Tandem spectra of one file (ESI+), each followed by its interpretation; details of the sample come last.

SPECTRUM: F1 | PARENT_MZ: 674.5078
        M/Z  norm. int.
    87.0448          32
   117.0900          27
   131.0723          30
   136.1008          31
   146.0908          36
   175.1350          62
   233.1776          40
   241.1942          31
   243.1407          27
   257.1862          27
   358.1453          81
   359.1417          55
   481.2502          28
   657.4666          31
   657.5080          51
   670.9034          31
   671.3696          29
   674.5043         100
Tentative composition C33H72NO12+. A better scan would help confirm this. Observed at 5.3 min.

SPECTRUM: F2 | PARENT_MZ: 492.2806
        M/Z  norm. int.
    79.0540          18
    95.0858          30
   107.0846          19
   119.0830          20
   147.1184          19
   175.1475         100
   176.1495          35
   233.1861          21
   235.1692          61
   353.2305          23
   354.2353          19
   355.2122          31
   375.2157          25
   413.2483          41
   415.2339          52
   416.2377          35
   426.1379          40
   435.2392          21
The ion is C23H42NO10+. A better scan would help confirm this. Observed at 5.3 min.

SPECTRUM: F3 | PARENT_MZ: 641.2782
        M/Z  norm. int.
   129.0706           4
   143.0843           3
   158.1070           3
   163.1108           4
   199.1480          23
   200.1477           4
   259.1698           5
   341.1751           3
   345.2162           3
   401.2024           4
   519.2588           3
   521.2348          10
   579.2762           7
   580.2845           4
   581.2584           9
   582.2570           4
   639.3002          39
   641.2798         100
Tentative composition C29H46NaO14+. A better scan would help confirm this. Estimated probability 0.70. Observed at 5.3 min.
Annotated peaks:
  m/z 129.0706 C10H9+
  m/z 143.0843 C11H11+
  m/z 163.1108 C11H15O+
  m/z 199.1480 C15H19+
  m/z 259.1698 C17H23O2+
  m/z 341.1751 C21H25O4+
  m/z 401.2024 C16H33O11+
  m/z 519.2588 C28H39O9+
  m/z 579.2762 C28H44NaO11+
  m/z 580.2845 C28H45NaO11+•
  m/z 641.2798 C29H46NaO14+ precursor

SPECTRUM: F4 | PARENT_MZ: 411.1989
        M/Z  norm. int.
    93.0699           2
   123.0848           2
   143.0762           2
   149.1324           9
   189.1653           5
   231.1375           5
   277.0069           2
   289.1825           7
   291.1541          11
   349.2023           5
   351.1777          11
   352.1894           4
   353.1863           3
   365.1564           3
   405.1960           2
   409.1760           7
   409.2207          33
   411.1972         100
The ion is C19H32NaO8+. A better scan would help confirm this. Observed at 5.2 min.

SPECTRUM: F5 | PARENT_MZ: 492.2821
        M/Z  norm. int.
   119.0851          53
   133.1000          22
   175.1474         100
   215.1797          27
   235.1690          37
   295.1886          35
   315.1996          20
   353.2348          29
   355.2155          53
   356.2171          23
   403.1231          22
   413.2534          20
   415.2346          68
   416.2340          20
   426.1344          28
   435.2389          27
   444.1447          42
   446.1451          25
The ion is C23H42NO10+. A better scan would help confirm this. Observed at 5.3 min.

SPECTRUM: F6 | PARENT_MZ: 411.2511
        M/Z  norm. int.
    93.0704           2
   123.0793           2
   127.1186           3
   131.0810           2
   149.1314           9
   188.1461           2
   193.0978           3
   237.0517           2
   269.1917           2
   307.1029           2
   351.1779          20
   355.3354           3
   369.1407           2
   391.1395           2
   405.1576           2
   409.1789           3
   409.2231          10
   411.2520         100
Tentative composition C24H36NaO4+. A better scan would help confirm this. Observed at 5.1 min.

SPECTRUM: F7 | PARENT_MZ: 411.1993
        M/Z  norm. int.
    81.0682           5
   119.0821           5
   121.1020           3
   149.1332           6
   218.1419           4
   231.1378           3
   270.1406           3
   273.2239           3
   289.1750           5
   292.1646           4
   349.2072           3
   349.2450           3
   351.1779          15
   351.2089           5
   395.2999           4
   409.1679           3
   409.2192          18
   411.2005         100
Tentative composition C19H32NaO8+. A better scan would help confirm this. Observed at 5.1 min.

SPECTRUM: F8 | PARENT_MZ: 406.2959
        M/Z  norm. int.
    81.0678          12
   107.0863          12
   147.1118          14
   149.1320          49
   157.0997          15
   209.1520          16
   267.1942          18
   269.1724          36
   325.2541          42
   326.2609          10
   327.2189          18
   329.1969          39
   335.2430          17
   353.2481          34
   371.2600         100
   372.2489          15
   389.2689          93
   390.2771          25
C24H40NO4+; most likely C24H36O4 as [M+NH4]+. No structure assigned. Class: Steroids and steroid derivatives. Estimated probability 0.90. Observed at 5.1 min.
Chance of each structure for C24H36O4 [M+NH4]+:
  3,12-Diketocholanic acid, CC(CCC(=O)O)C1CCC2C3CCC4CC(=O)CCC4(C)C3CC(=O)C12C: 0.40
  3,7-Diketocholanic acid, CC(CCC(=O)O)C1CCC2C3C(=O)CC4CC(=O)CCC4(C)C3CCC12C: 0.03
  other: 0.57
Annotated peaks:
  m/z 107.0863 C8H11+
  m/z 149.1320 C11H17+
  m/z 209.1520 C13H21O2+
  m/z 267.1942 C16H27O3+
  m/z 326.2609 C23H34O+•
  m/z 327.2189 C21H29NO2+•
  m/z 335.2430 C20H33NO3+•
  m/z 353.2481 C24H33O2+
  m/z 389.2689 C24H37O4+
  m/z 390.2771 C24H38O4+•

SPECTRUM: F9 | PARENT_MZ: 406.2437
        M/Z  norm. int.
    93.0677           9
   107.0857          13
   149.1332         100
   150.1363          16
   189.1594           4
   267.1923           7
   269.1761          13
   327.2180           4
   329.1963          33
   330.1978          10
Tentative composition C19H36NO8+. A better scan would help confirm this. Estimated probability 0.86. Observed at 5.2 min.
Chance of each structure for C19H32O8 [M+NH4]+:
  icariside B5, CC1=CC(=O)CC(C)(C)C1(O)CCC(C)OC1OC(CO)C(O)C(O)C1O: 0.06
  Rehmaionoside C, CC(=O)C=CC1(O)C(C)(C)CCCC1(C)OC1OC(CO)C(O)C(O)C1O: 0.04
  other: 0.90
Annotated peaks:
  m/z 107.0857 C8H11+
  m/z 149.1332 C11H17+
  m/z 269.1761 C18H23NO+•
  m/z 327.2180 C18H31O5+
  m/z 329.1963 C17H29O6+

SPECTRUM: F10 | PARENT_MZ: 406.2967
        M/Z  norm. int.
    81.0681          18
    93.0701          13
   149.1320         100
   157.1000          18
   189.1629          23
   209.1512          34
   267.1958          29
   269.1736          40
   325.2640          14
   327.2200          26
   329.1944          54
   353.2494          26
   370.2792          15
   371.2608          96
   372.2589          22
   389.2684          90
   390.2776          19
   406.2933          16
Tentative composition C24H40NO4+. Class: Steroids and steroid derivatives. Estimated probability 0.69. Observed at 5.1 min.
Annotated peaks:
  m/z 93.0701 C7H9+
  m/z 149.1320 C11H17+
  m/z 157.1000 C12H13+
  m/z 189.1629 C14H21+
  m/z 267.1958 C16H27O3+
  m/z 269.1736 C15H25O4+
  m/z 327.2200 C21H29NO2+•
  m/z 389.2684 C24H37O4+
  m/z 390.2776 C24H38O4+•
  m/z 406.2933 C24H40NO4+ precursor

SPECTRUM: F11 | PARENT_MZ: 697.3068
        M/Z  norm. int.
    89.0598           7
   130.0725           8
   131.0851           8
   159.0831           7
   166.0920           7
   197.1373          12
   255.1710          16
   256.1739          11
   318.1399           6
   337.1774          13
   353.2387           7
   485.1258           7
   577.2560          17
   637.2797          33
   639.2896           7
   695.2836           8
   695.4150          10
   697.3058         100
Tentative composition C32H50NaO15+. A better scan would help confirm this. Observed at 5.2 min.

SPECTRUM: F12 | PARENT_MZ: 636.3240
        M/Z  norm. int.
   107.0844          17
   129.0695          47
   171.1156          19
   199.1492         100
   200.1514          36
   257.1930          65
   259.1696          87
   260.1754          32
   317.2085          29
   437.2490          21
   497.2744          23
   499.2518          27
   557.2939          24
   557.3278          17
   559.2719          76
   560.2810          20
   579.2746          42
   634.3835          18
Tentative composition C29H50NO14+. Another ion of the same compound would help confirm this. Estimated probability 0.55. Observed at 5.3 min.
Annotated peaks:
  m/z 107.0844 C8H11+
  m/z 129.0695 C10H9+
  m/z 171.1156 C13H15+
  m/z 259.1696 C17H23O2+
  m/z 317.2085 C20H29O3+
  m/z 497.2744 C26H41O9+
  m/z 499.2518 C25H39O10+
  m/z 557.2939 C28H45O11+
  m/z 559.2719 C27H43O12+
  m/z 560.2810 C27H44O12+•

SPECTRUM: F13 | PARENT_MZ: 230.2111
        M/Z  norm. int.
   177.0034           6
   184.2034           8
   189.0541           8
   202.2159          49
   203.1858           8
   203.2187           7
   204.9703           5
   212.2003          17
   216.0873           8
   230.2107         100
C13H28NO2+; most likely C13H27NO2 as [M+H]+. No structure assigned. A better scan would help confirm this. Estimated probability 0.88. Observed at 5.2 min.
Annotated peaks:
  m/z 202.2159 C12H28NO+
  m/z 212.2003 C13H26NO+
  m/z 230.2107 C13H28NO2+ precursor

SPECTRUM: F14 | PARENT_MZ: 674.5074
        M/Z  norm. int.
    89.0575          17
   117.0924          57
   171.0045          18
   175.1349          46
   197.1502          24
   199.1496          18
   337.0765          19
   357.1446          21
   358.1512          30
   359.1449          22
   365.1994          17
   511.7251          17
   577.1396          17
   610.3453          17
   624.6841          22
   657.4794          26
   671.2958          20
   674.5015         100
Tentative composition C33H72NO12+. A better scan would help confirm this. Observed at 5.3 min.

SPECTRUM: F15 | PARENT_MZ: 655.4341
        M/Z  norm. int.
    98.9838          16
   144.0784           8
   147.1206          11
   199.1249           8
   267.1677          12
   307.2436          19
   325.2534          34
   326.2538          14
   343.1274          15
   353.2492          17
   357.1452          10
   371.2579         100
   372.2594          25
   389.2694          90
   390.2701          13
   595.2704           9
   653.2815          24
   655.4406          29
Not annotated. Observed at 5.1 min.

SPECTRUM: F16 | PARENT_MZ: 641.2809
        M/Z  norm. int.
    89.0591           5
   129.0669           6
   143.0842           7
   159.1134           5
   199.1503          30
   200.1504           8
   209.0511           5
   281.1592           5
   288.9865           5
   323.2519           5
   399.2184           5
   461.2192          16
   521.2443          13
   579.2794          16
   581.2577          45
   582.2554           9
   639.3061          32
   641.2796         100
Tentative composition C29H46NaO14+. A better scan would help confirm this. Observed at 5.3 min.

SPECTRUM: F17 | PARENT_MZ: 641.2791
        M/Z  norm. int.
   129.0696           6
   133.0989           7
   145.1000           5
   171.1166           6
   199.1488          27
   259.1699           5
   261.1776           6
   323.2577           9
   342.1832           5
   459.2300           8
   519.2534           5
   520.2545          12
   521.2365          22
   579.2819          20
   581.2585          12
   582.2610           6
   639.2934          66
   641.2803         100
Tentative composition C29H46NaO14+. A better scan would help confirm this. Observed at 5.3 min.

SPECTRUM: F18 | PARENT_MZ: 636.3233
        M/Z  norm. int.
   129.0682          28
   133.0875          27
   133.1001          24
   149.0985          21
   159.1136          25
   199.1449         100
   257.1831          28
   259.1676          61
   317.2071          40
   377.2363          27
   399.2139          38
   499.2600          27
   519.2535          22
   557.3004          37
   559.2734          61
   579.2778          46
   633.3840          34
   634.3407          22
Tentative composition C29H50NO14+. Another ion of the same compound would help confirm this. Much of the strong signal is not assigned to this ion. Observed at 5.3 min.

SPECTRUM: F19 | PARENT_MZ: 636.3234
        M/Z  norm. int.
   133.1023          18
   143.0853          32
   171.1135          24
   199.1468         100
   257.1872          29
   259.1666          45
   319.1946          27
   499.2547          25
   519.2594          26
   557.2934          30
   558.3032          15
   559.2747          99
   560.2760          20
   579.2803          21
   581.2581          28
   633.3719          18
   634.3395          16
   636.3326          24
Tentative composition C29H50NO14+. Another ion of the same compound would help confirm this. Estimated probability 0.63. Observed at 5.3 min.
Annotated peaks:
  m/z 143.0853 C11H11+
  m/z 199.1468 C15H19+
  m/z 499.2547 C25H39O10+
  m/z 519.2594 C28H39O9+
  m/z 557.2934 C28H45O11+
  m/z 558.3032 C28H46O11+•
  m/z 559.2747 C27H43O12+

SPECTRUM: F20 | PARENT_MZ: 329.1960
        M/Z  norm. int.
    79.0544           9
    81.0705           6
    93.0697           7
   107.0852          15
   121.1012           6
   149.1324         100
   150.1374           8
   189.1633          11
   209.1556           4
C17H29O6+; most likely C17H28O6 as [M+H]+. No structure assigned. Class: Carboxylic acids and derivatives. Estimated probability 0.87. Observed at 5.2 min.
Annotated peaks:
  m/z 79.0544 C6H7+
  m/z 81.0705 C6H9+
  m/z 93.0697 C7H9+
  m/z 107.0852 C8H11+
  m/z 121.1012 C9H13+
  m/z 149.1324 C11H17+
  m/z 189.1633 C14H21+

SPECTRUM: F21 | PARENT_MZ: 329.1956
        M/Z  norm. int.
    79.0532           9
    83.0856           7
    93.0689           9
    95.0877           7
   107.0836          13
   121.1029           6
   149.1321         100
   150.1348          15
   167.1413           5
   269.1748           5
The ion is C17H29O6+. A better scan would help confirm this. Estimated probability 0.91. Observed at 5.3 min.
Annotated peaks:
  m/z 79.0532 C6H7+
  m/z 83.0856 C6H11+
  m/z 93.0689 C7H9+
  m/z 149.1321 C11H17+
  m/z 269.1748 C15H25O4+

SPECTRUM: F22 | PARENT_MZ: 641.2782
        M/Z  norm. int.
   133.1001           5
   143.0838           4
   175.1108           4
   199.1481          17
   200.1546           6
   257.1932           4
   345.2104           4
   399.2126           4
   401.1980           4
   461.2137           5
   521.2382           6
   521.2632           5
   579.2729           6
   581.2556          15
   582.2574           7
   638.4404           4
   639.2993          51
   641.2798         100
Tentative composition C29H46NaO14+. A better scan would help confirm this. Observed at 5.3 min.

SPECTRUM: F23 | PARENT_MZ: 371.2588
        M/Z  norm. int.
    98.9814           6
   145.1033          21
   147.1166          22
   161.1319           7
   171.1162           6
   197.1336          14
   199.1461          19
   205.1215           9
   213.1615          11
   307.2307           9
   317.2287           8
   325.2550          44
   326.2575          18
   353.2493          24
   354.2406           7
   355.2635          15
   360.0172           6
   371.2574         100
The ion is C24H35O3+. May be an in-source fragment. Observed at 5.2 min.

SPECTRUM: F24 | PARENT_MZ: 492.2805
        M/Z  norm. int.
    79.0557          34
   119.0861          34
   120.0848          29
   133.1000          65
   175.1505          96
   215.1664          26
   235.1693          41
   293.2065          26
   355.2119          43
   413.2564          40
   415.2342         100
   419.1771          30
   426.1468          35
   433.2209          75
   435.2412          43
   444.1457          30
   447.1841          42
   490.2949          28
The ion is C23H42NO10+. A better scan would help confirm this. Much of the strong signal is not assigned to this ion. Observed at 5.3 min.

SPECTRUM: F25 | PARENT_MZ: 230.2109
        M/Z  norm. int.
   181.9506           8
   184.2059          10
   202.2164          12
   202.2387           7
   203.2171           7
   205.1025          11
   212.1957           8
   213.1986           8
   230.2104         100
Tentative composition C13H28NO2+. Observed at 5.2 min.

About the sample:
Species: Homo sapiens
Instrument: maXis impact HD
Study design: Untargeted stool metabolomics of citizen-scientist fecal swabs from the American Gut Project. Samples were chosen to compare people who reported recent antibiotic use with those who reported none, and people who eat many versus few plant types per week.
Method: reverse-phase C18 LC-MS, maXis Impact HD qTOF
Extract: 90% ethanol-water
Material: stool (fecal swab)
Title: American Gut Phase 1 - Metabolomics
